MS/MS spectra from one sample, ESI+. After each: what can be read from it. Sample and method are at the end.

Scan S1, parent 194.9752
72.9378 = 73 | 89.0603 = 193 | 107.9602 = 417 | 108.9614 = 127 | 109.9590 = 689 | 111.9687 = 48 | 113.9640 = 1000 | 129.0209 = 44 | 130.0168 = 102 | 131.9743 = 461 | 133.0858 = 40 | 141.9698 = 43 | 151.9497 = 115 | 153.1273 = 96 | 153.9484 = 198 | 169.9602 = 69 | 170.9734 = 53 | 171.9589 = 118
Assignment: Reads as inorganic or metal-containing ion. (p = 0.80). Observed at 1.0 min.

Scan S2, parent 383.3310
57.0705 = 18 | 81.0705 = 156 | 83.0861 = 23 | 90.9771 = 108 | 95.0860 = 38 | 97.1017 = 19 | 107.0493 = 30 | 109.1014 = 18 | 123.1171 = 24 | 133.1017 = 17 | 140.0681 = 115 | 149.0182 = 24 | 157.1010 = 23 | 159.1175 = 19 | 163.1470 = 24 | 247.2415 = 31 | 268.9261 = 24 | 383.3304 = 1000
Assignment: C27H43O+; most likely C27H42O as [M+H]+. No structure assigned. Likely class: Steroids and steroid derivatives. (p = 0.73). Observed at 1.1 min.
Peak formulas, by exact mass: 57.0705 C4H9+; 81.0705 C6H9+; 83.0861 C6H11+; 95.0860 C7H11+; 97.1017 C7H13+; 107.0493 C7H7O+; 109.1014 C8H13+; 123.1171 C9H15+; 133.1017 C10H13+; 157.1010 C12H13+; 159.1175 C12H15+; 383.3304 precursor
Structure candidates for C27H42O [M+H]+, most likely first: 3,5-cholestadien-7-one, CC(C)CCCC(C)C1CCC2C3C(=O)C=C4C=CCCC4(C)C3CCC12C: 0.04; CC(C)CCCC(C)C1CCC2C3C=CC4CC(=O)C=CC4(C)C3CCC12C: 0.04; CC(C)CCCC(C)C1CCC2C3C(C=O)=C4C=CCCC4(C)C3CCC12C: 0.03; not listed: 0.89

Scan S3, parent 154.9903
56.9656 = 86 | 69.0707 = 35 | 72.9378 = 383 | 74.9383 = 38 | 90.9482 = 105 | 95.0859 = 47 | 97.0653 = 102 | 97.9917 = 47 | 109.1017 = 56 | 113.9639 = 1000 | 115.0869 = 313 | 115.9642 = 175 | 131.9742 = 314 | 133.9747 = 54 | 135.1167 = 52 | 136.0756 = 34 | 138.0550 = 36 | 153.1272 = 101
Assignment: Not annotated. Observed at 1.0 min.

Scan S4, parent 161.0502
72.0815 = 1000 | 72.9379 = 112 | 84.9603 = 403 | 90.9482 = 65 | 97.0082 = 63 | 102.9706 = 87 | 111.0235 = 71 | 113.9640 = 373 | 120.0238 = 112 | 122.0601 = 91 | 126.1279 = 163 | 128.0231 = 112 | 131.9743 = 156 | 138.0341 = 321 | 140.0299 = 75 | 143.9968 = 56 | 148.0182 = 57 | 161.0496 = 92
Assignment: Unassigned. Observed at 1.1 min.

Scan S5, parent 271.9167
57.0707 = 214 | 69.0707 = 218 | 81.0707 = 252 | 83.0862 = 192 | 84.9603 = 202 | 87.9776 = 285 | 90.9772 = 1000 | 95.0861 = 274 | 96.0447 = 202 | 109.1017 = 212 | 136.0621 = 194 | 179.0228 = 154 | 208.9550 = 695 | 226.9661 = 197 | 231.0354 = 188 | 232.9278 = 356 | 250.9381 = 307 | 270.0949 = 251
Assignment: Not annotated. Observed at 1.1 min.

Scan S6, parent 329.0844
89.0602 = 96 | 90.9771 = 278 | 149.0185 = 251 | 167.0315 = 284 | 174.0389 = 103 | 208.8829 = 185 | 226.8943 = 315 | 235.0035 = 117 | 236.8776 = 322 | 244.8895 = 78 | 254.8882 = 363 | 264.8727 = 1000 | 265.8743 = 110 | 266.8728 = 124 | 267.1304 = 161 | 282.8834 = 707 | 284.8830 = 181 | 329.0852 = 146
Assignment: Neutral losses: C6H10O5 to 167.0315. Low-mass fragments fit 89.0602 C4H9O2+. Observed at 1.0 min.

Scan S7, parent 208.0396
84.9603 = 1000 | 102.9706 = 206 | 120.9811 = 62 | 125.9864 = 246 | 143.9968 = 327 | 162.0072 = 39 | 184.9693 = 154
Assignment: Reads as calcium adduct ion (CaC7H10N3O2+). (p = 0.80). Observed at 1.1 min.

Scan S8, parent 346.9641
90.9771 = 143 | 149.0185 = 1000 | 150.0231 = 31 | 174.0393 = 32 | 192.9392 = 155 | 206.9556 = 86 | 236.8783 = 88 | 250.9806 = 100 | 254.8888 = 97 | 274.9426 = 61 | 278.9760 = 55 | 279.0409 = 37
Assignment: Reads as inorganic or metal-containing ion. (p = 0.80). Observed at 1.1 min.

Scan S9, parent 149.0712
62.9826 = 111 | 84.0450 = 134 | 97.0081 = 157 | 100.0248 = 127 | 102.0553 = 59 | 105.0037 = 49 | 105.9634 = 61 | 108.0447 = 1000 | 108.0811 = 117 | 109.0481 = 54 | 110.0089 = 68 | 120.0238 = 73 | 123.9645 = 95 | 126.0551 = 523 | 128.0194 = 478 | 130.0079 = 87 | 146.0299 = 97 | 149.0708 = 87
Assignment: Ion formula probably C8H9N2O+. Some main peaks are unassigned, so the spectrum may be mixed. Observed at 1.1 min.

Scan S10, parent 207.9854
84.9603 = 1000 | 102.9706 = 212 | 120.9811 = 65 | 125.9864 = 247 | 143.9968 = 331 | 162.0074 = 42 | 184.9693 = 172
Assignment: Reads as inorganic or metal-containing ion. (p = 0.80). Observed at 1.0 min.

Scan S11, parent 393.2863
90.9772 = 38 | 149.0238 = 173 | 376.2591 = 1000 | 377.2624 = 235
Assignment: Ion formula probably C21H37N4O3+. Observed at 1.1 min.

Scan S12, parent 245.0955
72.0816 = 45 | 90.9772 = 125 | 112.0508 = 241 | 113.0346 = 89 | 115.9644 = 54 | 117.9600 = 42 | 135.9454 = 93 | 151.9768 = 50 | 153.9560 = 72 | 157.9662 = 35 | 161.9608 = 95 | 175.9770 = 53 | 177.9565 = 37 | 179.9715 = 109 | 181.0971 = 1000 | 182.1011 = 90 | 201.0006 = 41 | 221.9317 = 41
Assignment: Low-mass fragments fit 113.0346 C4H5N2O2+. Observed at 1.1 min.

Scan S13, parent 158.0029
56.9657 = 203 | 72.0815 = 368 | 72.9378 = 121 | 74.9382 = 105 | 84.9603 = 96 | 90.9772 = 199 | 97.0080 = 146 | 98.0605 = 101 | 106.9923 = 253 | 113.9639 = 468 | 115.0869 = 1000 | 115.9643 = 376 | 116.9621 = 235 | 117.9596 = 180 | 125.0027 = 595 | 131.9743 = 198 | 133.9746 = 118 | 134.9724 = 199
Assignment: Not annotated. Observed at 1.0 min.

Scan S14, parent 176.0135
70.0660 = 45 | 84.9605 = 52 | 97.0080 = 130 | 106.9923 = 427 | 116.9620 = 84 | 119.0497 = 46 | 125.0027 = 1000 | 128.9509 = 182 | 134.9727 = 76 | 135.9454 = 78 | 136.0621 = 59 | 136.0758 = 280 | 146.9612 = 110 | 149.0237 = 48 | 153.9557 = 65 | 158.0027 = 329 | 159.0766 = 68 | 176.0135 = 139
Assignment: Neutral losses: H2O to 158.0027. Observed at 1.0 min.

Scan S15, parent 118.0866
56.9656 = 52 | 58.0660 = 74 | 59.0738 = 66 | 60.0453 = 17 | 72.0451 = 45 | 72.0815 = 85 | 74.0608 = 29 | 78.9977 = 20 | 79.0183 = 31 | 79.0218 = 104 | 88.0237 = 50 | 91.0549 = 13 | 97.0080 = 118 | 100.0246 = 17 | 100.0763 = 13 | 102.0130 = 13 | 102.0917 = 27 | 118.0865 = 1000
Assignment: Ion formula probably C5H12NO2+. Observed at 1.1 min.

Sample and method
Organism or sample type: Streptomyces nojiriensis
Acquired on: Q Exactive HF
Study design: Test upload of LC-MS data from Streptomyces nojiriensis, strain JCM3382, with three runs that appear to be replicates.
Strain: JCM3382
Study: Test upload 20210730 test Data set
Keywords: none
